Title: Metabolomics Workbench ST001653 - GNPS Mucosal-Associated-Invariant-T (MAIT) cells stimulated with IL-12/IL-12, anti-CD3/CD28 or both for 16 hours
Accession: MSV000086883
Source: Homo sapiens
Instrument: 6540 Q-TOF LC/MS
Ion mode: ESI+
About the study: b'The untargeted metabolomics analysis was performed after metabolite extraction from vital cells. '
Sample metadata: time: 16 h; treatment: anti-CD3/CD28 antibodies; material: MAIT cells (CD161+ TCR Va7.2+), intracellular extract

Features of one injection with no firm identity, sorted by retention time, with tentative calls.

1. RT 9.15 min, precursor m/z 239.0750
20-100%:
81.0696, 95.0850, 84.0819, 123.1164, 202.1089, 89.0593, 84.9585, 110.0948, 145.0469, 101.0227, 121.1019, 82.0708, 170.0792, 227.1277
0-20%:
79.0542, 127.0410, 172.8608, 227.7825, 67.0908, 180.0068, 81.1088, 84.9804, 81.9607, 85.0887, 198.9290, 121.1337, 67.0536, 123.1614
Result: By mass alone: 121.1019 C9H13+, 101.0227 C4H5O3+, 95.0850 C7H11+, 89.0593 C4H9O2+, 81.0696 C6H9+, 79.0542 C6H7+.

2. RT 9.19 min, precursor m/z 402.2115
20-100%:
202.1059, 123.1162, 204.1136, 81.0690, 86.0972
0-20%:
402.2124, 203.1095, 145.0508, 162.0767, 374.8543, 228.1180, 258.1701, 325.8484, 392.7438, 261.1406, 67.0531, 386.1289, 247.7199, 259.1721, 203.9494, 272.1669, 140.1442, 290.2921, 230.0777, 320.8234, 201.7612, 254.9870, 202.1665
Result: By mass alone: 123.1162 C9H15+, 86.0972 C5H12N+, 81.0690 C6H9+.

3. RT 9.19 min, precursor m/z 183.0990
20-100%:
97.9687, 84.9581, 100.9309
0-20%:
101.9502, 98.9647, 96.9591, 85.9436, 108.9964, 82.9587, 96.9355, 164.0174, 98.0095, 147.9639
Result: Reads as inorganic or metal-containing ion. Confidence 0.80.

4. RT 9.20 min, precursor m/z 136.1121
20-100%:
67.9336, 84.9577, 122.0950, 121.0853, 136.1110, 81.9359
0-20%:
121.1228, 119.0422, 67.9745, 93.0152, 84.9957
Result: Ion formula probably C9H14N+. Some main peaks are unassigned, so the spectrum may be mixed.

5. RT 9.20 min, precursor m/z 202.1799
20-100%:
102.0915 [C5H12NO+], 62.0591 [C2H8NO+], 101.0586, 103.0536, 95.0865 [C7H11+], 81.9602
0-20%:
123.0812, 99.0441 [C5H7O2+], 192.8586, 123.1165 [C9H15+], 161.9785, 110.0663, 185.0825, 164.9006, 99.0630, 103.0922
Result: Likely 4-Hydroxy-1-(2-hydroxyethyl)-2,2,6,6-tetramethylpiperidine, CC1(C)CC(O)CC(C)(C)N1CCO (C11H23NO2, [M+H]+). Confidence 0.83.
Candidates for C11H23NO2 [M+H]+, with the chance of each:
4-Hydroxy-1-(2-hydroxyethyl)-2,2,6,6-tetramethylpiperidine, CC1(C)CC(O)CC(C)(C)N1CCO 0.83
1-(methoxymethyl)-2,2,6,6-tetramethylpiperidin-4-ol, COCN1C(C)(C)CC(O)CC1(C)C 0.05
something else 0.12

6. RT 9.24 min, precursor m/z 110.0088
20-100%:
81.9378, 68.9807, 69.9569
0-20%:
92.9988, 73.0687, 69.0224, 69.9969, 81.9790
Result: Reads as inorganic or metal-containing ion. Confidence 0.80.

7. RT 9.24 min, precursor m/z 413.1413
20-100%:
136.0610, 120.0653 [C4H10NO3+], 162.0396 [C5H8NO5+], 136.0746 [C6H8N4+•], 103.0934, 281.1000 [C10H13N6O4+], 224.1612, 191.0654 [C6H11N2O5+], 137.0650, 85.0649 [C5H9O+], 196.0945
0-20%:
248.0098, 102.0535, 80.9489, 136.9308, 379.9650, 400.9337, 328.8126, 77.0730, 318.8485, 386.9768, 103.1197, 137.0957, 356.9708, 224.2025, 196.1376, 120.1257, 162.1109
Result: [M+H]+ of C15H20N6O8; best candidate, uncertain: N6-Threonylcarbamoyladenosine, CC(O)C(NC(=O)Nc1ncnc2c1ncn2C1OC(CO)C(O)C1O)C(=O)O. Class: Purine nucleosides. Confidence 0.54.
Candidates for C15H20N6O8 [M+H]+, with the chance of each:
N6-Threonylcarbamoyladenosine, CC(O)C(NC(=O)Nc1ncnc2c1ncn2C1OC(CO)C(O)C1O)C(=O)O 0.54
CC(O)C(NC(=O)Nc1ncnc2c1ncn2C1(CO)OCC(O)C1O)C(=O)O 0.05
CC(O)C(NC(=O)Nc1nc2cncnc2n1C1OC(CO)C(O)C1O)C(=O)O 0.03
something else 0.38

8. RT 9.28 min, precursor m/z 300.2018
20-100%:
89.0604 [C4H9O2+], 102.0921, 133.0827
0-20%:
62.0605, 105.0341 [C7H5O+], 126.0609, 136.9286, 91.0622, 222.0850, 225.9102, 84.0800, 156.0633, 123.1199, 135.0530, 131.9286, 101.0258, 72.0433, 174.8926, 206.9088, 98.0585, 206.8032, 265.0739, 105.0538, 242.1856
Result: Ion formula probably C12H30NO7+. Class: Organooxygen compounds. Confidence 0.90.

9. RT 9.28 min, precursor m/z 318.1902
20-100%:
123.1162 [C9H15+], 118.0864 [C5H12NO2+], 119.0875, 78.0544 [C2H8NO2+], 72.0815 [C4H10N+], 200.1624, 233.0699
0-20%:
74.0595 [C3H8NO+], 84.9605, 145.0178, 120.0572 [C8H8O+•], 210.8512, 254.8387, 136.0618, 95.0836, 105.0355, 240.8357, 81.0685, 259.0871, 228.8561, 100.9871 [C3HO4+], 162.8329, 261.1339 [C12H21O6+], 202.1673, 152.0228, 146.0533, 72.0453 [C3H6NO+], 245.1481
Result: Ion formula probably C15H28NO6+. Confidence 0.62.

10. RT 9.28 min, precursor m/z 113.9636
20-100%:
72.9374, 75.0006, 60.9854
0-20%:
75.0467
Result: Reads as inorganic or metal-containing ion. Confidence 0.80.

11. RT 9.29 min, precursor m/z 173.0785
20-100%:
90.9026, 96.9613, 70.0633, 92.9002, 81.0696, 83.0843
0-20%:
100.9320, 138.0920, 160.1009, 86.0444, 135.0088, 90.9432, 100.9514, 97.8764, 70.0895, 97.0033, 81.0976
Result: Reads as inorganic or metal-containing ion. A better scan would help confirm this. Confidence 0.77.

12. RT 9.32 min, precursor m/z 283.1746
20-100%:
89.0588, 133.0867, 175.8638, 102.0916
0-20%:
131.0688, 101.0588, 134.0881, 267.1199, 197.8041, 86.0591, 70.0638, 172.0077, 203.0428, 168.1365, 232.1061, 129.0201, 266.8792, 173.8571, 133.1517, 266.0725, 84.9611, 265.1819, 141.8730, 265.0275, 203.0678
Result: By mass alone: 133.0867 C6H13O3+, 102.0916 C5H12NO+, 89.0588 C4H9O2+.

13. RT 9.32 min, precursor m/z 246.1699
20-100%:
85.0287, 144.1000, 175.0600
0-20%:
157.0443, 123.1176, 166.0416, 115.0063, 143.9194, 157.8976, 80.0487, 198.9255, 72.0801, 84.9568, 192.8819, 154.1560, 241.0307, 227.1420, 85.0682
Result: Composition C12H24NO4+; not identified further. Some main peaks are unassigned, so the spectrum may be mixed.

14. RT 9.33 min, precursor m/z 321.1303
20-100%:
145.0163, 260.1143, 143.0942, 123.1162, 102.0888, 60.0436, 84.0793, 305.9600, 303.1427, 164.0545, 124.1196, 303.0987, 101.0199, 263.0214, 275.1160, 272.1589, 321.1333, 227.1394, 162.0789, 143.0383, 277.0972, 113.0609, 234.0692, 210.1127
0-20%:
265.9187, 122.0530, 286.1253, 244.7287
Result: By mass alone: 123.1162 C9H15+, 60.0436 C2H6NO+.

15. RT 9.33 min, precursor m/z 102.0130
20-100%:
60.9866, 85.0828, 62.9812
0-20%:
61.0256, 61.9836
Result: Reads as inorganic or metal-containing ion. A better scan would help confirm this. Confidence 0.76.
